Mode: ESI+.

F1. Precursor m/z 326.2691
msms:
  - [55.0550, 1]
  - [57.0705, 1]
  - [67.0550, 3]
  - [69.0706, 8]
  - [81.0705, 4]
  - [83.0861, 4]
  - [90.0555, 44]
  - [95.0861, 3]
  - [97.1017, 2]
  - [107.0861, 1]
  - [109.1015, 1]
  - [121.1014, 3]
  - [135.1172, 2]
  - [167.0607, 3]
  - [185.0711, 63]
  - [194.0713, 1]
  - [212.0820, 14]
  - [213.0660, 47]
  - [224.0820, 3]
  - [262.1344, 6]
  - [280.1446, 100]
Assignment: Best ion formula, uncertain: C19H36NO3+. Much of the strong signal is not assigned to this ion. RT 284 s.

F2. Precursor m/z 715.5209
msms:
  - [57.0343, 11, "C3H5O+"]
  - [59.0499, 100, "C3H7O+"]
  - [74.0969, 9]
  - [87.0385, 2]
  - [115.0750, 4, "C6H11O2+"]
  - [117.0913, 17, "C6H13O2+"]
  - [175.1325, 3]
  - [218.8799, 11]
  - [223.8500, 2]
  - [303.3304, 3]
Assignment: [M+H]+ of C36H74O13, probably PPG (12), CC(O)COC(C)COC(C)COC(C)COC(C)COC(C)COC(C)COC(C)COC(C)COC(C)COC(C)COC(C)CO. RT 284 s.
Structure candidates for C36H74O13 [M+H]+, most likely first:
PPG (12), CC(O)COC(C)COC(C)COC(C)COC(C)COC(C)COC(C)COC(C)COC(C)COC(C)COC(C)COC(C)CO 87%
not listed 13%

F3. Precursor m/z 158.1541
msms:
  - [55.0550, 46, "C4H7+ (C5H13NO lost)"]
  - [55.9351, 3]
  - [56.0503, 9, "C3H6N+ (C6H14O lost)"]
  - [57.0706, 17, "C4H9+ (C5H11NO lost)"]
  - [67.0548, 5, "C5H7+ (C4H13NO lost)"]
  - [69.0705, 82, "C5H9+ (C4H11NO lost)"]
  - [70.0658, 40, "C4H8N+ (C5H12O lost)"]
  - [72.0814, 11, "C4H10N+ (C5H10O lost)"]
  - [78.9978, 4]
  - [81.0702, 4, "C6H9+ (C3H11NO lost)"]
  - [83.0861, 45, "C6H11+ (C3H9NO lost)"]
  - [84.0814, 43, "C5H10N+ (C4H10O lost)"]
  - [97.0080, 14]
  - [98.0967, 4, "C6H12N+ (C3H8O lost)"]
  - [102.0915, 5, "C5H12NO+ (C4H8 lost)"]
  - [106.9923, 11]
  - [113.0600, 10]
  - [125.0026, 40]
  - [128.9513, 3]
  - [140.1434, 7, "C9H18N+ (H2O lost)"]
  - [148.0182, 3]
  - [158.1540, 100, "precursor"]
Assignment: Ion C9H20NO+, likely [M+H]+ of C9H19NO; structure open. RT 285 s.

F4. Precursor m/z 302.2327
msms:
  - [55.0548, 3]
  - [57.0706, 19, "C4H9+"]
  - [60.0451, 44, "C2H6NO+"]
  - [67.0546, 4, "C5H7+"]
  - [69.0704, 3]
  - [70.0658, 7, "C4H8N+"]
  - [71.0862, 13, "C5H11+"]
  - [81.0701, 5, "C6H9+"]
  - [83.0863, 5, "C6H11+"]
  - [85.1018, 8, "C6H13+"]
  - [86.0970, 13, "C5H12N+"]
  - [88.0398, 17, "C3H6NO2+"]
  - [88.0762, 25, "C4H10NO+"]
  - [95.0860, 6, "C7H11+"]
  - [97.1012, 4, "C7H13+"]
  - [106.0502, 100, "C3H8NO3+ (C13H24O lost)"]
  - [106.0866, 12, "C4H12NO2+ (C12H20O2 lost)"]
  - [109.1013, 7, "C8H13+ (C8H19NO4 lost)"]
  - [123.1165, 3]
  - [217.9043, 6]
  - [241.2163, 8, "C15H29O2+ (CH3NO2 lost)"]
  - [284.2932, 2]
Assignment: Tentatively Ser-C13:0, CCCCCCCCCCCCC(=O)NC(CO)C(=O)O or a related isomer (C16H31NO4, [M+H]+). The candidate was generated in silico. Likely class: Carboxylic acids and derivatives. RT 286 s.
Structure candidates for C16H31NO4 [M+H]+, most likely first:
Ser-C13:0, CCCCCCCCCCCCC(=O)NC(CO)C(=O)O (in silico) 77%
not listed 23%

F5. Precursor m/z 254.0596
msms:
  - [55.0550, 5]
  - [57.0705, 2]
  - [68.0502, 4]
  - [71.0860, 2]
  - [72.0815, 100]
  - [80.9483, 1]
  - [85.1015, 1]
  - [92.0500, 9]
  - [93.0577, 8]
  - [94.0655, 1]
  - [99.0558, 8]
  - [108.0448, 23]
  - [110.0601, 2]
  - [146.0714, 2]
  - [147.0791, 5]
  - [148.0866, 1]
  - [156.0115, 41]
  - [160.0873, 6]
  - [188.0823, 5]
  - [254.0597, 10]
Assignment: Ion C10H12N3O3S+, likely [M+H]+ of C10H11N3O3S; structure open. RT 287 s.

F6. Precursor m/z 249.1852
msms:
  - [71.0498, 17, "C4H7O+ (C12H18O lost)"]
  - [81.0709, 3, "C6H9+ (C10H16O2 lost)"]
  - [91.0547, 3, "C7H7+ (C9H18O2 lost)"]
  - [93.0701, 4, "C7H9+ (C9H16O2 lost)"]
  - [95.0861, 5, "C7H11+ (C9H14O2 lost)"]
  - [99.0808, 3, "C6H11O+ (C10H14O lost)"]
  - [105.0708, 4, "C8H9+ (C8H16O2 lost)"]
  - [121.1015, 24, "C9H13+ (C7H12O2 lost)"]
  - [133.0648, 12, "C9H9O+ (C7H16O lost)"]
  - [133.1011, 4, "C10H13+ (C6H12O2 lost)"]
  - [135.1171, 6, "C10H15+ (C6H10O2 lost)"]
  - [147.1169, 3, "C11H15+ (C5H10O2 lost)"]
  - [149.1329, 3, "C11H17+ (C5H8O2 lost)"]
  - [161.1324, 3, "C12H17+ (C4H8O2 lost)"]
  - [163.1122, 8, "C11H15O+ (C5H10O lost)"]
  - [179.1432, 33, "C12H19O+ (C4H6O lost)"]
  - [189.1273, 2, "C13H17O+ (C3H8O lost)"]
  - [203.1791, 3, "C15H23+ (CH2O2 lost)"]
  - [220.0891, 4]
  - [220.1133, 5]
  - [231.1748, 8, "C16H23O+ (H2O lost)"]
  - [249.1851, 100, "precursor"]
Assignment: Ion C16H25O2+, likely [M+H]+ of C16H24O2; structure open. RT 287 s.

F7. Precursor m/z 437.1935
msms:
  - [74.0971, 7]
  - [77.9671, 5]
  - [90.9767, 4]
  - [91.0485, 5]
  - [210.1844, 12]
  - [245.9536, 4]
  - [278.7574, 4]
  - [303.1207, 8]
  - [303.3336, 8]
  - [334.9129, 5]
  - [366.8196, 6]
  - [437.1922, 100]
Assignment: Best ion formula, uncertain: C24H30NaO6+. Another ion of the same compound would help confirm this. RT 288 s.

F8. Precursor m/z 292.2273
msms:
  - [57.0705, 5, "C4H9+"]
  - [71.0861, 6, "C5H11+"]
  - [74.0971, 81, "C4H12N+"]
  - [75.0777, 4]
  - [81.0702, 5, "C6H9+"]
  - [91.0545, 10, "C7H7+"]
  - [93.0699, 6, "C7H9+ (C11H21NO2 lost)"]
  - [98.8716, 4]
  - [121.0652, 100, "C8H9O+ (C10H21NO lost)"]
  - [138.0911, 15, "C8H12NO+ (C10H18O lost)"]
  - [213.0472, 6]
  - [214.0503, 6]
  - [292.2269, 9, "precursor"]
Assignment: Tentatively N-[2-(4-hydroxyphenyl)ethyl]decanamide, CCCCCCCCCC(=O)NCCc1ccc(O)cc1 (C18H29NO2, [M+H]+). Likely class: Phenols. RT 289 s.
Structure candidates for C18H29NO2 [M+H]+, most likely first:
N-[2-(4-hydroxyphenyl)ethyl]decanamide, CCCCCCCCCC(=O)NCCc1ccc(O)cc1 53%
not listed 47%

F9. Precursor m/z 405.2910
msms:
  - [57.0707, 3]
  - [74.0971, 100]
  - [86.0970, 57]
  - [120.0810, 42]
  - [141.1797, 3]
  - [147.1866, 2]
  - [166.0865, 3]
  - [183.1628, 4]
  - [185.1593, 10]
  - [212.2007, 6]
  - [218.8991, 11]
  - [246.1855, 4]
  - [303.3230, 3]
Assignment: Fragments with one fitting formula: 120.0810 C8H10N+, 86.0970 C5H12N+. RT 289 s.

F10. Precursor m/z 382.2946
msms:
  - [55.0552, 4]
  - [56.0502, 21, "C3H6N+"]
  - [57.0706, 8, "C4H9+"]
  - [67.0549, 11, "C5H7+"]
  - [69.1013, 4]
  - [71.0860, 9, "C5H11+"]
  - [74.0607, 57, "C3H8NO+"]
  - [74.0971, 8, "C4H12N+"]
  - [79.0545, 5, "C6H7+"]
  - [80.9485, 11]
  - [81.0704, 13, "C6H9+"]
  - [89.0604, 17]
  - [95.0860, 13, "C7H11+"]
  - [102.0556, 48, "C4H8NO2+"]
  - [106.0499, 5, "C3H8NO3+"]
  - [109.1015, 8, "C8H13+"]
  - [120.0658, 100, "C4H10NO3+"]
  - [121.1015, 5, "C9H13+"]
  - [133.0860, 6]
  - [245.2263, 5, "C18H29+ (C4H11NO4 lost)"]
  - [364.2827, 5]
  - [379.7259, 4]
Assignment: Best ion formula, uncertain: C22H40NO4+. RT 289 s.

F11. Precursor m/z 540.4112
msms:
  - [53.9563, 4]
  - [57.0342, 100, "C3H5O+"]
  - [59.0498, 28, "C3H7O+"]
  - [74.0968, 11]
  - [81.0702, 7, "C6H9+"]
  - [99.0809, 18, "C6H11O+"]
  - [115.0755, 9, "C6H11O2+"]
  - [117.0917, 4, "C6H13O2+"]
  - [157.1224, 25, "C9H17O2+"]
  - [310.9287, 4]
Assignment: Ion C27H58NO9+, likely [M+NH4]+ of C27H54O9; structure open. RT 290 s.
Structure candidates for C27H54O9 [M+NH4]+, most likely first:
C=CCOCC(C)OCC(C)OCC(C)OCC(C)OCC(C)OCC(C)OCC(C)OCC(C)O (in silico) 19%
C=CCOC(C)COC(C)COC(C)COC(C)COC(C)COC(C)COC(C)COC(C)CO (in silico) 3%
not listed 78%

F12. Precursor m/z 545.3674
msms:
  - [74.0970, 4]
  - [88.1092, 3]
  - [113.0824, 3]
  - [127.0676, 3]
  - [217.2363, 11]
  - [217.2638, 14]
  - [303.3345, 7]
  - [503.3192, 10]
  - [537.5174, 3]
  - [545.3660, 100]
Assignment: Best ion formula, uncertain: C27H54NaO9+. Another ion of the same compound would help confirm this. RT 291 s.

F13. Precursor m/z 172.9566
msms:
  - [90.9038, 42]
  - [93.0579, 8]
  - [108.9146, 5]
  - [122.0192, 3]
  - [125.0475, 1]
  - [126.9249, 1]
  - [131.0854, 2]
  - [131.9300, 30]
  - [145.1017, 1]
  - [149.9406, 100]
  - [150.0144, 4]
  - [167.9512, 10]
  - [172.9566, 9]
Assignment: Reads as inorganic or metal-containing ion. RT 293 s.

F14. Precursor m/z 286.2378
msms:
  - [57.0706, 8, "C4H9+"]
  - [67.0548, 1]
  - [71.0862, 11, "C5H11+"]
  - [81.0705, 3]
  - [85.1018, 6, "C6H13+"]
  - [86.0970, 100, "C5H12N+"]
  - [95.0860, 4, "C7H11+ (C9H21NO3 lost)"]
  - [132.1021, 51, "C6H14NO2+ (C10H18O lost)"]
  - [155.1430, 3]
Assignment: Tentatively 2-(decanoylamino)hexanoic acid, CCCCCCCCCC(=O)NC(CCCC)C(=O)O or a related isomer (C16H31NO3, [M+H]+). RT 297 s.
Structure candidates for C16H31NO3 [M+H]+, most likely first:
Leu-C10:0, CCCCCCCCCC(=O)NC(CC(C)C)C(=O)O 30%
2-(decanoylamino)hexanoic acid, CCCCCCCCCC(=O)NC(CCCC)C(=O)O 4%
2-(decanoylamino)-3-methylpentanoic acid, CCCCCCCCCC(=O)NC(C(=O)O)C(C)CC (in silico) 3%
not listed 63%

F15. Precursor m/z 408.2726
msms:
  - [57.0704, 3, "C4H9+"]
  - [74.0970, 19, "C4H12N+"]
  - [86.0967, 2, "C5H12N+"]
  - [113.1353, 2]
  - [128.0320, 32, "C3H7NNaO3+"]
  - [194.2310, 2]
  - [243.0045, 3]
  - [303.2291, 11]
  - [321.2399, 6, "C18H34NaO3+ (C3H5NO2 lost)"]
  - [346.2703, 6]
  - [364.1664, 5]
  - [377.1017, 2]
  - [390.2614, 26, "C21H37NNaO4+ (H2O lost)"]
  - [408.2719, 100, "precursor"]
Assignment: Best ion formula, uncertain: C21H39NNaO5+. RT 297 s.
Structure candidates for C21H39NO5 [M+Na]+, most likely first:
CCCCCCCCCC(=O)CCCCCCCC(=O)NC(CO)C(=O)O (in silico) 5%
CCCCCCCCC(=O)CCCCCCCCC(=O)NC(CO)C(=O)O (in silico) 3%
Mycestericin E, CCCCCCC(=O)CCCCCCC=CCCC(O)C(N)(CO)C(=O)O 3%
CCCCCCCC(=O)CCCCCCCCCC(=O)NC(CO)C(=O)O (in silico) 3%
not listed 86%

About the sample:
Organism: Bacillus subtilis
Sample: treatment: sulfamethoxazole
Title: ChemProp2-Xenobiotic Metabolism
